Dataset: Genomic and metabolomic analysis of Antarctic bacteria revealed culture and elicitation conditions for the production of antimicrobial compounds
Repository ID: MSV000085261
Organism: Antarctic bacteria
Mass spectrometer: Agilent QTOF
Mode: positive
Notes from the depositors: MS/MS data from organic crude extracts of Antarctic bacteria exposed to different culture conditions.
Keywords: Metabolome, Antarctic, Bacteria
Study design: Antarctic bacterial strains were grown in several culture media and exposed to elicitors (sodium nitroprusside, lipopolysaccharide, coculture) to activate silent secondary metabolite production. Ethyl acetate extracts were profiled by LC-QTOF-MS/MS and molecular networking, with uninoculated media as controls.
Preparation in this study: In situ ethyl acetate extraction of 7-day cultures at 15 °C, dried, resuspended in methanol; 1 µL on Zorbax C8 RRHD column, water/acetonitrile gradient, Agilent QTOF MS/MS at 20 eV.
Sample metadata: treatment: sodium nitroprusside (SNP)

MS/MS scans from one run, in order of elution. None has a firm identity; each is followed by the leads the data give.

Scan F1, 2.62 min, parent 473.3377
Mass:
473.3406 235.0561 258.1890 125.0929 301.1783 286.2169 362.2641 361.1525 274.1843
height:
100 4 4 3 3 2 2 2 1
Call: Tentative composition C24H50NaO7+. This ion alone may not settle the call.

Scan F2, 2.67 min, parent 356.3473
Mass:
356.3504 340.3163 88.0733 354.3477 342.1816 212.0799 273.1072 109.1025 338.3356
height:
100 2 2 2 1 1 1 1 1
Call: Tentative composition C22H46NO2+. A better scan would help confirm this.

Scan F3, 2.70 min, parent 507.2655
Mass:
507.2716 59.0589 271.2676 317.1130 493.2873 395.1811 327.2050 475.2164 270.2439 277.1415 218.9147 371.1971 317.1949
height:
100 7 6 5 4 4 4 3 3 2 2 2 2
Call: Tentative composition C29H40NaO6+. A better scan would help confirm this.

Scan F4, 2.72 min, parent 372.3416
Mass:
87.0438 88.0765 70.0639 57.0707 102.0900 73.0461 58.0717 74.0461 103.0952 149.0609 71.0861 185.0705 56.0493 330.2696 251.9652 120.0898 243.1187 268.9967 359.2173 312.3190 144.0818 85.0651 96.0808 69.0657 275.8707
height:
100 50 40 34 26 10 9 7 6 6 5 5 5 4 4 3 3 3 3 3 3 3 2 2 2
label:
[C4H7O2+] [C4H10NO+] [C4H8N+] [C4H9+] [C5H12NO+] - - - - - [C5H11+] - [C3H6N+] - - - - - - - - - - - -
Call: Tentative composition C22H46NO3+. A better scan would help confirm this.

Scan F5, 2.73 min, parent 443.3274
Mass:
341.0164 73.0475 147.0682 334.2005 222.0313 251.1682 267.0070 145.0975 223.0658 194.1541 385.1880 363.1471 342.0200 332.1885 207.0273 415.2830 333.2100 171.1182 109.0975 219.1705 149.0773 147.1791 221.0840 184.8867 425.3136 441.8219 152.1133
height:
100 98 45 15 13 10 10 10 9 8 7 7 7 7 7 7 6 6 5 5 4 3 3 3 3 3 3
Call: Likely siloxane background ion. A better scan would help confirm this.

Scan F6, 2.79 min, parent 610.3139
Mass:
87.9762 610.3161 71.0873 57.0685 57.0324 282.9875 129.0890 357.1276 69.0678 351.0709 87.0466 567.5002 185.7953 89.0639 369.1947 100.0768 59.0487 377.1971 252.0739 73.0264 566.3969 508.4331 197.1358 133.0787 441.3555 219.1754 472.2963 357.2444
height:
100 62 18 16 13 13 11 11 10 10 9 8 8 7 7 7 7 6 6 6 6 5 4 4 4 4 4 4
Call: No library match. No confident formula. Fragments with one fitting formula: 100.0768 C5H10NO+, 59.0487 C3H7O+, 57.0685 C4H9+, 57.0324 C3H5O+.

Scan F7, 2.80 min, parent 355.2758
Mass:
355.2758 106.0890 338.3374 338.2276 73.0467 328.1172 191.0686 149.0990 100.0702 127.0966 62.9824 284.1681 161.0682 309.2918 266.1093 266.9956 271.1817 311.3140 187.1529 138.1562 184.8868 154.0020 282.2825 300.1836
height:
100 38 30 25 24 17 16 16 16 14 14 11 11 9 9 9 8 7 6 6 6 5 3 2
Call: Likely siloxane background ion. A better scan would help confirm this.

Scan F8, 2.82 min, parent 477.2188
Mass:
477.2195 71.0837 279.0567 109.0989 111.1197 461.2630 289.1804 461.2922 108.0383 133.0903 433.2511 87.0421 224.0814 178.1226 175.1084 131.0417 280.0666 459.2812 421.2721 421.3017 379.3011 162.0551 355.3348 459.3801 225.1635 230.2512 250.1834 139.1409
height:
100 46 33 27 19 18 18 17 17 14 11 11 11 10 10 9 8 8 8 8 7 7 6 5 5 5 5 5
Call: Tentative composition C27H34NaO6+. A better scan would help confirm this.

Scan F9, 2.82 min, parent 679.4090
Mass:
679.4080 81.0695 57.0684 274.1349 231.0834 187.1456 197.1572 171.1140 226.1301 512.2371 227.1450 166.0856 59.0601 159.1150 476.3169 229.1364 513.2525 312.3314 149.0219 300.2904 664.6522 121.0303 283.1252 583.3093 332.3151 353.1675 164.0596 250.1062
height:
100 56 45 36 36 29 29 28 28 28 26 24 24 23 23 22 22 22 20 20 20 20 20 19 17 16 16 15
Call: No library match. No confident formula. Fragments with one fitting formula: 59.0601 C2H7N2+, 57.0684 C4H9+.

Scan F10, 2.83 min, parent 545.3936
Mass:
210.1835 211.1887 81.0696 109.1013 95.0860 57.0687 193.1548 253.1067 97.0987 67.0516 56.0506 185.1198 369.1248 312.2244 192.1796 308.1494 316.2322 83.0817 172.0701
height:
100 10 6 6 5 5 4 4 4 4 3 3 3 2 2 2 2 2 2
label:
[C13H24NO+] - [C6H9+] [C8H13+] [C7H11+] [C4H9+] [C8H21N2O3+] [C13H17O5+] - - - - - - - - - - -
Call: Tentative composition C32H53N2O5+.
Structure candidates for C32H52N2O5 [M+H]+, most likely first: 23% COCCCCC(O)(c1cccc(C(=O)OC)c1)C1CCCN(C(=O)CC(CC2CCCCC2)CN(C)C)C1 | 77% none of these

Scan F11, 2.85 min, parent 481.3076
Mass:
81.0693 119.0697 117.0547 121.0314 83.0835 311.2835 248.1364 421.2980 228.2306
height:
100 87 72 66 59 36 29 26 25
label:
[C6H9+] [C5H11O3+] [C5H9O3+] - - - - - -
Call: C25H46NaO7+; most likely C25H46O7 as [M+Na]+. No structure assigned. A better scan would help confirm this.
Structure candidates for C25H46O7 [M+Na]+, most likely first: 13% CCCCCCCCCCCCCCCC(CC(=O)OC(CO)COC(C)=O)OC(C)=O | 87% none of these

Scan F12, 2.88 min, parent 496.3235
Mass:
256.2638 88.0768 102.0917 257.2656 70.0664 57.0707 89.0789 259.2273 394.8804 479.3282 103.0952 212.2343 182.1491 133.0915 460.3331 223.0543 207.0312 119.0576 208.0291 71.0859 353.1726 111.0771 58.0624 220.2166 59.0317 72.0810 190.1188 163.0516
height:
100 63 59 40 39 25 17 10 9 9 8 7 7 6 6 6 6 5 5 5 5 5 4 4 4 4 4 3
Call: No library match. No confident formula. Fragments with one fitting formula: 88.0768 C4H10NO+, 70.0664 C4H8N+, 57.0707 C4H9+. Commonly read as 70.0664 (proline immonium), though other structures fit.

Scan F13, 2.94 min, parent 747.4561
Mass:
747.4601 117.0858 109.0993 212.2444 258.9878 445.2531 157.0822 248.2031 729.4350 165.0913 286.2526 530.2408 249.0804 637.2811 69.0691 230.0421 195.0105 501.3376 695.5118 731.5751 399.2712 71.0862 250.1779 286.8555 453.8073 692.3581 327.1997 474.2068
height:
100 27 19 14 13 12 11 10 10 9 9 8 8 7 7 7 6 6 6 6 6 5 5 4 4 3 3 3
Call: Tentative composition C40H68NaO11+. A better scan would help confirm this.

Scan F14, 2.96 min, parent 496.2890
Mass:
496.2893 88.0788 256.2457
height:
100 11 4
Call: Tentative composition C28H44NNaO3P+. This ion alone may not settle the call.

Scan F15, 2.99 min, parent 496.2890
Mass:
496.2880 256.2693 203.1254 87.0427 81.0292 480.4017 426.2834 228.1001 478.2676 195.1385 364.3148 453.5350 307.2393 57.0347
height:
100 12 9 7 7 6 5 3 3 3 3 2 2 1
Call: Tentative composition C28H44NNaO3P+. This ion alone may not settle the call.
